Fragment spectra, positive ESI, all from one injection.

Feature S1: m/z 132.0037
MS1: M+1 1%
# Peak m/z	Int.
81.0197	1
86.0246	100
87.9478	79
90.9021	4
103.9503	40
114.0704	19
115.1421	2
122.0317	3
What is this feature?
Reads as inorganic or metal-containing ion. Estimated probability 0.80. Retention time: 217 s. Energy setting: 35.

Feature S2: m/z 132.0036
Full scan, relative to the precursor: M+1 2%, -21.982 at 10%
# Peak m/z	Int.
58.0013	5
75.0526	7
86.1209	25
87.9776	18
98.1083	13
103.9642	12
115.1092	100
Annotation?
Reads as inorganic or metal-containing ion. This scan alone may not settle the call. Estimated probability 0.78. Retention time: 240 s. Energy setting: 35.

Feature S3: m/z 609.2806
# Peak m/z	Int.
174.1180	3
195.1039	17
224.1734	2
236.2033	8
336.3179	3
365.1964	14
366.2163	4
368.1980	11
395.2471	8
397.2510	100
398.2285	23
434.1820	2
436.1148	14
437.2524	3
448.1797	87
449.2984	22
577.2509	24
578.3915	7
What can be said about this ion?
Tentatively Reserpine, COC(=O)C1C2CC3c4[nH]c5cc(OC)ccc5c4CCN3CC2CC(OC(=O)c2cc(OC)c(OC)c(OC)c2)C1OC (C33H40N2O9, [M+H]+). This scan alone may not settle the call. Estimated probability 0.52. Retention time: 243 s. Energy setting: 35.
Possible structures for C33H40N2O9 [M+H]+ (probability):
Reserpine, COC(=O)C1C2CC3c4[nH]c5cc(OC)ccc5c4CCN3CC2CC(OC(=O)c2cc(OC)c(OC)c(OC)c2)C1OC 0.52
Methoserpidine, COC(=O)C1C2CC3c4[nH]c5ccc(OC)cc5c4CCN3CC2CC(OC(=O)c2cc(OC)c(OC)c(OC)c2)C1OC 0.16
none of these 0.32
Peak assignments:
365.1964 C20H29O6+
395.2471 C28H31N2+
448.1797 C26H26NO6+
577.2509 C32H37N2O8+ (CH4O lost)

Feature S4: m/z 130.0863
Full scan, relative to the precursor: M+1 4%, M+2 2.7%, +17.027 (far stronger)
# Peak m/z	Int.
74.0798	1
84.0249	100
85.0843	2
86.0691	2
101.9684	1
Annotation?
Best ion formula, uncertain: C6H12NO2+. Some main peaks are unassigned, so the spectrum may be mixed. Retention time: 307 s. Energy setting: 35.

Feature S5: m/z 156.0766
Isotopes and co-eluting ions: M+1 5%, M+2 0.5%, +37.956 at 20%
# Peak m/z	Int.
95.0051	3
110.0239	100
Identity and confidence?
Best ion formula, uncertain: C6H10N3O2+. Estimated probability 0.89. Retention time: 316 s. Energy setting: 35.
Peak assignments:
110.0239 C5H4NO2+ (CH6N2 lost)

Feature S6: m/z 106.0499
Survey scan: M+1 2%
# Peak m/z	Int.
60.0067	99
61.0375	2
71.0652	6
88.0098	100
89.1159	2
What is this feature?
Best ion formula, uncertain: C3H8NO3+. Some main peaks are unassigned, so the spectrum may be mixed. Retention time: 340 s. Energy setting: 35.

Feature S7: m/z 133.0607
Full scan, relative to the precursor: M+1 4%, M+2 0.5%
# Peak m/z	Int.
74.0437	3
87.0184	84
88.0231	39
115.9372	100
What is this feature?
Best ion formula, uncertain: C4H9N2O3+. Some main peaks are unassigned, so the spectrum may be mixed. Retention time: 344 s. Energy setting: 35.

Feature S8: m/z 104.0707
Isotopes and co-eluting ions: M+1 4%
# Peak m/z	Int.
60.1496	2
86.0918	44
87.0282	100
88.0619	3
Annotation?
Best ion formula, uncertain: C4H10NO2+. This scan alone may not settle the call. Some main peaks are unassigned, so the spectrum may be mixed. Retention time: 355 s. Energy setting: 35.

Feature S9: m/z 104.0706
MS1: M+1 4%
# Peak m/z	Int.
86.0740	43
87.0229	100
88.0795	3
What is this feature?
Best ion formula, uncertain: C4H10NO2+. Some main peaks are unassigned, so the spectrum may be mixed. Retention time: 357 s. Energy setting: 35.

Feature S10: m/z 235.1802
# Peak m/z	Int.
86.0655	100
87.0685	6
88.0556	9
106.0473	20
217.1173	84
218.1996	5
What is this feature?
Best ion formula, uncertain: C14H23N2O+. Some main peaks are unassigned, so the spectrum may be mixed. Retention time: 381 s. Energy setting: 35.

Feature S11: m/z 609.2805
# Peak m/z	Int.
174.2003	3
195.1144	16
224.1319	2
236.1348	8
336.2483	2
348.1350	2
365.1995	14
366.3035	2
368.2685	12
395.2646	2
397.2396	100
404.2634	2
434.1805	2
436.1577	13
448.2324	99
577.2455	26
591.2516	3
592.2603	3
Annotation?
[M+H]+ of C33H40N2O9; a weak lead is Reserpine, COC(=O)C1C2CC3c4[nH]c5cc(OC)ccc5c4CCN3CC2CC(OC(=O)c2cc(OC)c(OC)c(OC)c2)C1OC or something close to it. This scan alone may not settle the call. Estimated probability 0.70. Retention time: 412 s. Energy setting: 35.
Possible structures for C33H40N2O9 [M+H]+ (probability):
Reserpine, COC(=O)C1C2CC3c4[nH]c5cc(OC)ccc5c4CCN3CC2CC(OC(=O)c2cc(OC)c(OC)c(OC)c2)C1OC 0.25
Methoserpidine, COC(=O)C1C2CC3c4[nH]c5ccc(OC)cc5c4CCN3CC2CC(OC(=O)c2cc(OC)c(OC)c(OC)c2)C1OC 0.13
COC(=O)C1=C(OC)C(OC(=O)c2cc(OC)c(OC)c(OC)c2)CC2CN3CCC4c5ccc(OC)cc5NC4C3CC12 0.04
none of these 0.58
Peak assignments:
195.1144 C10H15N2O2+
365.1995 C26H25N2+
436.1577 C21H26NO9+
448.2324 C24H34NO7+

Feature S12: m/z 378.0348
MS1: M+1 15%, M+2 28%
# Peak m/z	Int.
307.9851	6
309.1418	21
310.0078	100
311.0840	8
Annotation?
Best ion formula, uncertain: C15H17Cl3N3O2+. The selected precursor is its M+2 isotope peak. Retention time: 433 s. Energy setting: 35.

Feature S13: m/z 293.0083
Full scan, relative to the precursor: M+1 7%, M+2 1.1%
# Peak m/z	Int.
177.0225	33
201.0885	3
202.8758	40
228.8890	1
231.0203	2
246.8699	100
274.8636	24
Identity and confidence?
Reads as inorganic or metal-containing ion. Estimated probability 0.65. Retention time: 468 s. Energy setting: 35.

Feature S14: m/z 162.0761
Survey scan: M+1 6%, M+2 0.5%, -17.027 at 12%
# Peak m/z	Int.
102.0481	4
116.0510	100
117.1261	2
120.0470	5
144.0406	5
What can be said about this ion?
Best ion formula, uncertain: C6H12NO4+. This scan alone may not settle the call. Some main peaks are unassigned, so the spectrum may be mixed. Retention time: 549 s. Energy setting: 35.

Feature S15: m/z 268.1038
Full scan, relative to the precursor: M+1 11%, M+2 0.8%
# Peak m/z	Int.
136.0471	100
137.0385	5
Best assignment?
The ion is C10H14N5O4+. Estimated probability 0.91. Retention time: 771 s. Energy setting: 35.
Possible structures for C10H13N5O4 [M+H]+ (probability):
Adenosine, Nc1ncnc2c1ncn2C1OC(CO)C(O)C1O 0.20
none of these 0.80

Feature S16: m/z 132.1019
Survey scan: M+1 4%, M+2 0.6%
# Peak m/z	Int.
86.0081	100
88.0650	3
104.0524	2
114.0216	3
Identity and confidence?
Best ion formula, uncertain: C6H14NO2+. Some main peaks are unassigned, so the spectrum may be mixed. Retention time: 916 s. Energy setting: 35.

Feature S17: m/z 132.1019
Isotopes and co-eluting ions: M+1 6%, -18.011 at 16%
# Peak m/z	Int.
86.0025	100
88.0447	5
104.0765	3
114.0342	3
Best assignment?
The ion is C6H14NO2+. Some main peaks are unassigned, so the spectrum may be mixed. Retention time: 1149 s. Energy setting: 35.

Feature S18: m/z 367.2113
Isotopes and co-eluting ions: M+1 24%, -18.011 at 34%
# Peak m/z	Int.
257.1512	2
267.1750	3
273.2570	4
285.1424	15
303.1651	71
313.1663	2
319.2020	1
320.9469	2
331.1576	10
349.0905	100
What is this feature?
Best ion formula, uncertain: C20H31O6+. This spectrum alone may not be enough to confirm it. Some main peaks are unassigned, so the spectrum may be mixed. Retention time: 1174 s. Energy setting: 35.

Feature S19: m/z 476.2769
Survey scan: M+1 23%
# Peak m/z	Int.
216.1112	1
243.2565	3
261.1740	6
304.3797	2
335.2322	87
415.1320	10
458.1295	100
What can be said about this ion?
Best ion formula, uncertain: C23H43NO7P+. This scan alone may not settle the call. Some main peaks are unassigned, so the spectrum may be mixed. Retention time: 2276 s. Energy setting: 35.

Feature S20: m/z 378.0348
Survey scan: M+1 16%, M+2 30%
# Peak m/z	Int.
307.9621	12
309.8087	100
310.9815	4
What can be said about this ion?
Best ion formula, uncertain: C15H17Cl3N3O2+. The selected precursor is its M+2 isotope peak. Retention time: 2424 s. Energy setting: 35.

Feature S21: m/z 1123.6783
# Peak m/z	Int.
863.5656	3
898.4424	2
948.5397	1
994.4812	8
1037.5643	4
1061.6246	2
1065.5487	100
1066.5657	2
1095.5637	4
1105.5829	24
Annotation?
Best ion formula, uncertain: C60H92N8NaO11+. This scan alone may not settle the call. Some main peaks are unassigned, so the spectrum may be mixed. Retention time: 2436 s. Energy setting: 35.

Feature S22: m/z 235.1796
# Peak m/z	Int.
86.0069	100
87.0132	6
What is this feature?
Best ion formula, uncertain: C14H23N2O+. Some main peaks are unassigned, so the spectrum may be mixed. Retention time: 2685 s. Energy setting: 35.

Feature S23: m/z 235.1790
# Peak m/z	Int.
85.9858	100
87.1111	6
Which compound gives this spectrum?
Best ion formula, uncertain: C14H23N2O+. Some main peaks are unassigned, so the spectrum may be mixed. Retention time: 2707 s. Energy setting: 35.

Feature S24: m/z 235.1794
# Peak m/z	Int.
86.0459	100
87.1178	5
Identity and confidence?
Best ion formula, uncertain: C14H23N2O+. Estimated probability 0.66. Retention time: 2747 s. Energy setting: 35.
Peak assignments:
87.1178 C6H15+

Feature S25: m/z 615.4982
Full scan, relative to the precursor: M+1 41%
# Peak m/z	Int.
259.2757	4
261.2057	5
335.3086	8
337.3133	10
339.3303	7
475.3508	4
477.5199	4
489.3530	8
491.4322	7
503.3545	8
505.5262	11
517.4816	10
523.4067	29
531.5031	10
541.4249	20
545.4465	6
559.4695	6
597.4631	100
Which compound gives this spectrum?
Best ion formula, uncertain: C39H67O5+. This scan alone may not settle the call. Some main peaks are unassigned, so the spectrum may be mixed. Retention time: 3118 s. Energy setting: 35.

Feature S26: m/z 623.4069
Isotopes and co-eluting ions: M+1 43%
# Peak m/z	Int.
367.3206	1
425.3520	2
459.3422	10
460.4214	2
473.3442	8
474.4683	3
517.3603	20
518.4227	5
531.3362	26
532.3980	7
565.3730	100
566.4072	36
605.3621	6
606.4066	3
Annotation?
Best ion formula, uncertain: C40H56NaO4+. This scan alone may not settle the call. Retention time: 3375 s. Energy setting: 35.

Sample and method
Species named by the depositors: Cucurbita maxima
Instrument: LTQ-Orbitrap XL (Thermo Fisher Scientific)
Sample metadata: isolate: KDRI2022_SE67_CM0001; treatment: boiled; organism: Cucurbita maxima; tissue: fruit
Data set: LC-MS analysis of boiled squash
Repository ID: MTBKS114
